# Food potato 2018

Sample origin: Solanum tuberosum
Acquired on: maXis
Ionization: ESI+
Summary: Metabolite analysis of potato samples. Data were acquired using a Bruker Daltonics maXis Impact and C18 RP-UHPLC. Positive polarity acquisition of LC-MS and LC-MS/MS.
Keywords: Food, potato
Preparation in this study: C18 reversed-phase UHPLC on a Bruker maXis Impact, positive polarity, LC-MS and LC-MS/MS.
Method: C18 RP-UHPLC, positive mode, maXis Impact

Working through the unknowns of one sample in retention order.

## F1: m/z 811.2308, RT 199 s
147.043 100 C9H7O2+
293.102 81 C15H17O6+
294.105 11
148.047 8
195.028 7 C9H7O5+
213.090 6 C14H13O2+
111.043 6 C6H7O2+
231.102 4
169.046 4
455.150 3
Annotation: Tentative composition C36H43O21+.

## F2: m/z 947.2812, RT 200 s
331.081 100 C17H15O7+
332.084 19
493.134 18 C23H25O12+
785.229 17 C38H41O18+
947.281 11 C44H51O23+ precursor
786.231 7
494.137 5
Annotation: [M]+ of C44H51O23; a weak lead is Malvidin-3-(p-coumaroyl)-rutinoside-5-glucoside, COc1cc(-c2[o+]c3cc(O)cc(OC4OC(CO)C(O)C(O)C4O)c3cc2OC2OC(COC3OC(C)C(OC(=O)C=Cc4ccc(O)cc4)C(O)C3O)C(O)C(O)C2O)cc(OC)c1O or something close to it. Likely class: Flavonoids.
Ranked candidates for C44H51O23 [M]+: Malvidin-3-(p-coumaroyl)-rutinoside-5-glucoside, COc1cc(-c2[o+]c3cc(O)cc(OC4OC(CO)C(O)C(O)C4O)c3cc2OC2OC(COC3OC(C)C(OC(=O)C=Cc4ccc(O)cc4)C(O)C3O)C(O)C(O)C2O)cc(OC)c1O (0.52) | COc1cc(-c2[o+]c3cc(O)cc(OC4OC(CO)C(O)C(O)C4O)c3cc2OC2OC(COC3OC(C)C(O)C(O)C3O)C(O)C(OC(=O)C=Cc3ccc(O)cc3)C2O)cc(OC)c1O (0.04) | something else (0.44)

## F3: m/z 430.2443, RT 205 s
216.122 100 C10H18NO4+
159.064 35 C7H11O4+ (piece *CCOC(=O)CCC(=O)OC)
217.124 14
123.116 14 C9H15+
115.039 12 C5H7O3+ (piece *C(=O)CCC(=O)OC)
430.247 10 C21H36NO8+ precursor
242.137 8 C12H20NO4+
84.081 5 C5H10N+ tetrahydropyridinium (piperidine type)
160.066 5
176.091 4 C7H14NO4+
Annotation: [M+H]+ of C21H35NO8, probably COC(=O)CCC(=O)OCCN1C(C)(C)CC(OC(=O)CCC(=O)OC)CC1(C)C. Likely class: Carboxylic acids and derivatives.
Ranked candidates for C21H35NO8 [M+H]+: COC(=O)CCC(=O)OCCN1C(C)(C)CC(OC(=O)CCC(=O)OC)CC1(C)C (0.78) | something else (0.22)

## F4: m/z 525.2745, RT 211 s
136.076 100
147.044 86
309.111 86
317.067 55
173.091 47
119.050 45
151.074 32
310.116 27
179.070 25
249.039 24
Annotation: By mass alone: 136.076 C8H10NO+. Often a marker: 136.076 (tyrosine immonium); isomers are possible. No formula scored well. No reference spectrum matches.

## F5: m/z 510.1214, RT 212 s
347.074 100 C17H15O8+
147.043 40 C9H7O2+
371.068 34 C11H17NO13+•
348.085 14 C20H14NO5+
249.039 14 C12H9O6+
323.007 12
341.019 12
317.060 7
331.043 6 C16H11O8+
349.074 6 C13H17O11+
Annotation: Tentative composition C22H24NO13+.

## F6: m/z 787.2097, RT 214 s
147.043 100 C9H7O2+
293.101 73 C15H17O6+
294.103 13
333.062 11 C16H13O8+
315.051 10 C16H11O7+
148.046 8
331.083 6
257.077 5
169.050 5 C8H9O4+
213.091 4 C14H13O2+
Annotation: Tentative composition C37H39O19+.

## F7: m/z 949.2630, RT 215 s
331.081 100 C17H15O7+
293.101 44 C15H17O6+
147.043 42 C9H7O2+
493.134 18 C23H25O12+
785.230 16
332.086 15
459.092 12 C22H19O11+
294.107 9
947.282 9
317.066 7 C16H13O7+
Annotation: Tentative composition C43H49O24+.

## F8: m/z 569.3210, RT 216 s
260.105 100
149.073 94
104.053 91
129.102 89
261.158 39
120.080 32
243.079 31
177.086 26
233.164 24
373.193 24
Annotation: By mass alone: 120.080 C8H10N+. Often a marker: 120.080 (phenylalanine immonium); isomers are possible. No formula scored well. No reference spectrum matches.
